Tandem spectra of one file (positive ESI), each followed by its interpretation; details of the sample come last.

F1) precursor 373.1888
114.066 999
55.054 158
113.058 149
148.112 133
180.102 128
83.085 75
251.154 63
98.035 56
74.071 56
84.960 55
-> Low-mass fragments fit 148.112 C10H14N+, 114.066 C4H8N3O+, 98.035 C3H4N3O+, 83.085 C6H11+, 74.071 C2H8N3+, 55.054 C4H7+. Energy setting: 60.

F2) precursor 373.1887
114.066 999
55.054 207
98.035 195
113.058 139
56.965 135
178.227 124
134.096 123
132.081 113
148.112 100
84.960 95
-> Low-mass fragments fit 134.096 C9H12N+, 132.081 C9H10N+, 114.066 C4H8N3O+, 98.035 C3H4N3O+, 55.054 C4H7+. Energy setting: 80.

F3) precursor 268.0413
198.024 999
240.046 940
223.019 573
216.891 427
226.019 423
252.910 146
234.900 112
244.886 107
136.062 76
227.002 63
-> Mass differences fit CO to 240.046, CH3NO to 223.019. Energy setting: 30.

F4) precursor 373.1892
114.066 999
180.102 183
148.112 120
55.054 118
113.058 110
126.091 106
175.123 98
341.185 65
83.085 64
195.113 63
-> Low-mass fragments fit 148.112 C10H14N+, 126.091 C7H12NO+, 114.066 C4H8N3O+, 83.085 C6H11+, 55.054 C4H7+. Energy setting: 40.

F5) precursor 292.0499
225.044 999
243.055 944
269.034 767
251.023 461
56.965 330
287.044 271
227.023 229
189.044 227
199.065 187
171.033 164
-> Likely metal adduct ion. Estimated probability 0.71. Energy setting: 40.

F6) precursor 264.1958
58.065 999 C3H8N+
241.075 150
56.965 115
84.960 103
223.064 67
95.049 46 C6H7O+
218.081 45
168.995 41
55.054 39
81.034 36
-> Ion C16H26NO2+, likely [M+H]+ of C16H25NO2; structure open. This scan alone may not settle the call. Estimated probability 0.86. Energy setting: 40.
Possible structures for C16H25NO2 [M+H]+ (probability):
- 26% Desvenlafaxine, CN(C)CC(c1ccc(O)cc1)C1(O)CCCCC1
- 11% Tramadol, COc1cccc(C2(O)CCCCC2CN(C)C)c1
- 4% COc1ccc(C(CN(C)C)C2(O)CCCC2)cc1
- 59% not listed

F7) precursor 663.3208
86.097 999 C5H12N+
161.092 125 C6H13N2O3+
185.056 119 C7H9N2O4+
88.039 119 C3H6NO2+
231.061 87 C8H11N2O6+
130.050 80 C5H8NO3+
74.060 72 C3H8NO+
69.070 64 C5H9+
132.102 63 C6H14NO2+
201.123 58 C9H17N2O3+
-> Ion C27H47N6O13+, likely [M+H]+ of C27H46N6O13; structure open. Estimated probability 0.88. Energy setting: 50.

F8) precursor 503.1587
327.126 999 C19H20ClN2O+
275.131 273 C16H20ClN2+
310.100 80 C19H17ClNO+
503.159 54 C25H28ClN2O7+ (precursor)
298.100 39
114.066 36
178.225 33
-> Likely O=C(O)C1OC(Oc2cnc3c(c2)CCc2cc(Cl)ccc2C3=C2CCNCC2)C(O)C(O)C1O or a close isomer (C25H27ClN2O7, [M+H]+). Estimated probability 0.82. Energy setting: 30.
Possible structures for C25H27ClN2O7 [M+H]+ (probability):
- 82% O=C(O)C1OC(Oc2cnc3c(c2)CCc2cc(Cl)ccc2C3=C2CCNCC2)C(O)C(O)C1O
- 18% not listed

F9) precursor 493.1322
317.100 999 C15H18NaO6+
317.066 97 C16H13O7+
317.151 87
178.227 83
317.032 31
176.178 30
-> Tentative composition C21H26NaO12+. This scan alone may not settle the call. Estimated probability 0.73. Energy setting: 30.

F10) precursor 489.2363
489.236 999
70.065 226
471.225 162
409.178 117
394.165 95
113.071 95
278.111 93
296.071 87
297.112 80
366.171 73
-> Mass differences fit H2O to 471.225. Low-mass fragments fit 113.071 C5H9N2O+, 70.065 C4H8N+. Possible markers: 70.065 (proline immonium). Energy setting: 30.

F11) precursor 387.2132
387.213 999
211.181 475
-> Mass differences fit C6H8O6 to 211.181. Formula candidates: C18H31N2O7+ (score 0.73, explains 89%). Top candidate: [M+H]+ of C18H30N2O7. Energy setting: 15.

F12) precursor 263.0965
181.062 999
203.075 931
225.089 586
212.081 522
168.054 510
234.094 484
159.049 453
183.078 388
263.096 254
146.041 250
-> Mass differences fit C2H4O2 to 203.075. Energy setting: 25.

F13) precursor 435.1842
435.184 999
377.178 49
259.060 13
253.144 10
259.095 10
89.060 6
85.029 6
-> Low-mass fragments fit 89.060 C4H9O2+, 85.029 C4H5O2+. Formula candidates: C23H31O6S+ (score 0.41, explains 86%). Energy setting: 25.

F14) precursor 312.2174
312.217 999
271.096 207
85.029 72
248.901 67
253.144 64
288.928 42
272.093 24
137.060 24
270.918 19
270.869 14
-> Ion formula C17H30NO4+; adduct and structure open. This scan alone may not settle the call. Energy setting: 15.

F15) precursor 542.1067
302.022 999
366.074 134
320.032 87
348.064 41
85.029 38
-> Mass differences fit C6H8O6 to 366.074. Formula candidates: C27H21NNaO10+ (score 0.63, explains 100%). Top candidate: [M+Na]+ of C27H21NO10. Under C27H21NNaO10+: fragment formulas: 366.074 C21H13NNaO4+, 348.064 C21H11NNaO3+. Energy setting: 40.

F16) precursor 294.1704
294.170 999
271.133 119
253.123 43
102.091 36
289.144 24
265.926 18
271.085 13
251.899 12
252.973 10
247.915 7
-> Ion formula C16H24NO4+; adduct and structure open. This scan alone may not settle the call. Energy setting: 10.

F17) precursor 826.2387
474.174 999 C28H28NO4S+
650.206 156 C34H36NO10S+
112.112 58 C7H14N+
-> Ion C40H44NO16S+, likely [M+H]+ of C40H43NO16S; structure open. Class: Organooxygen compounds. Estimated probability 0.78. Energy setting: 25.
Possible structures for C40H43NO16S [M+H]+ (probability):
- 21% O=C(c1ccc(OCCN2CCCCC2)cc1)c1c(-c2ccc(OC3OC(C(=O)O)C(O)C(O)C3O)cc2)sc2cc(OC3OC(C(=O)O)C(O)C(O)C3O)ccc12
- 7% O=C(c1ccc(OCCN2CCCCC2)cc1)c1c(-c2ccc(O)cc2)sc2cc(OC3OC(C(=O)OC4OC(C(=O)O)C(O)C(O)C4O)C(O)C(O)C3O)ccc12 (in silico)
- 4% O=C(c1ccc(OCCN2CCCCC2)cc1)c1c(-c2ccc(OC3OC(C(=O)OC4OC(C(=O)O)C(O)C(O)C4O)C(O)C(O)C3O)cc2)sc2cc(O)ccc12 (in silico)
- 3% O=C(c1ccc(OCCN2CCCCC2)cc1)c1c(-c2ccc(OC3OC(C(=O)O)C(OC4OC(C(=O)O)C(O)C(O)C4O)C(O)C3O)cc2)sc2cc(O)ccc12 (in silico)
- 65% not listed

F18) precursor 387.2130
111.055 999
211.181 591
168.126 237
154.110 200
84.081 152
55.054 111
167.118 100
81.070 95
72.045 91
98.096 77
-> Mass differences fit C6H8O6 to 211.181. Formula candidates: C18H31N2O7+ (score 0.66, explains 96%). Under C18H31N2O7+: peaks explained: 211.181 C12H23N2O+, 167.118 C9H15N2O+, 111.055 C5H7N2O+, 98.096 C6H12N+, 84.081 C5H10N+, 81.070 C6H9+, 72.045 C3H6NO+, 55.054 C4H7+. Energy setting: 80.

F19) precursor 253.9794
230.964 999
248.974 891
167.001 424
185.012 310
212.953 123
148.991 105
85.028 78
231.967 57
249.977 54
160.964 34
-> Likely metal adduct ion. Estimated probability 0.60. Energy setting: 20.

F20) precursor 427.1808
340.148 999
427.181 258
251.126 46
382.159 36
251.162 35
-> Ion formula C17H31O12+; adduct and structure open. May be an in-source fragment. Energy setting: 30.

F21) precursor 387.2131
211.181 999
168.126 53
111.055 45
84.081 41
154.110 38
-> Mass differences fit C6H8O6 to 211.181. Formula candidates: C18H31N2O7+ (score 0.88, explains 100%). Top candidate: [M+H]+ of C18H30N2O7. Under C18H31N2O7+: fragments: 211.181 C12H23N2O+, 111.055 C5H7N2O+, 84.081 C5H10N+. Energy setting: 60.

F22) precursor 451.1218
275.089 999 C13H16NaO5+
229.084 734 C12H14NaO3+
275.162 241
275.124 95
275.140 59
199.021 45 C6H8NaO6+
-> Ion C19H24NaO11+, likely [M+Na]+ of C19H24O11; structure open. Estimated probability 0.72. Energy setting: 30.
Possible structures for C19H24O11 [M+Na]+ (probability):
- 5% CC(C)=CCc1c(OC2OC(C(=O)O)C(O)C(O)C2O)cc(O)c(CC(=O)O)c1O
- 5% CC(C)=CCc1c(O)cc(OC2OC(C(=O)O)C(O)C(O)C2O)c(CC(=O)O)c1O
- 90% not listed

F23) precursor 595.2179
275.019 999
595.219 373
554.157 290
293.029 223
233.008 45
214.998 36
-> Formula candidates: C32H35O11+ (score 0.60, explains 78%). Top candidate: [M+H]+ of C32H34O11. Under C32H35O11+: peaks explained: 293.029 C13H9O8+, 275.019 C13H7O7+. Energy setting: 10.

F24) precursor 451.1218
275.089 999 C13H16NaO5+
451.122 546 C19H24NaO11+ (precursor)
275.162 128
275.126 82 C14H20NaO4+
275.141 37
229.083 30
-> Tentative composition C19H24NaO11+. Estimated probability 0.68. Energy setting: 15.

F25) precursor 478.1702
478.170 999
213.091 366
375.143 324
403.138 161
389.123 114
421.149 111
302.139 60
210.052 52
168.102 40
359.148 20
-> Mass differences fit C2H5NO2 to 403.138, C6H8O6 to 302.139. Energy setting: 30.

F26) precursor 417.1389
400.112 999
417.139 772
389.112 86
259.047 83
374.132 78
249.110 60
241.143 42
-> Mass differences fit NH3 to 400.112. Formula candidates: C17H22N4NaO7+ (score 0.25, explains 89%). Energy setting: 15.

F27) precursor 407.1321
407.129 999 C18H24NaO9+ (precursor)
231.100 490 C12H16NaO3+
199.021 132 C6H8NaO6+
231.113 75
231.851 50
350.699 48
191.117 47
342.977 46
245.220 46
194.160 46
-> Tentative composition C18H24NaO9+. Estimated probability 0.74. Energy setting: 10.

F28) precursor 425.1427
425.143 999 C18H26NaO10+ (precursor)
249.110 270 C12H18NaO4+
249.147 22 C13H22NaO3+
362.967 17
293.824 17
371.904 17
337.890 16
133.930 16
185.962 16
316.295 16
-> Tentative composition C18H26NaO10+. Estimated probability 0.71. Energy setting: 10.

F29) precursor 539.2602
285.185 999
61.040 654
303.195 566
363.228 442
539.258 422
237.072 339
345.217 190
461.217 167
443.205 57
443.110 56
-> Mass differences fit C6H8O6 to 363.228. Formula candidates: C26H39N2O10+ (score 0.32, explains 68%). Energy setting: 10.

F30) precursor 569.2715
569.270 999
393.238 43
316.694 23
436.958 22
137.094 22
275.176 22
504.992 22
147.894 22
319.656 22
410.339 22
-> Tentative composition C27H41N2O11+. This scan alone may not settle the call. Energy setting: 10.

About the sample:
Study organism: Homo sapiens
Title: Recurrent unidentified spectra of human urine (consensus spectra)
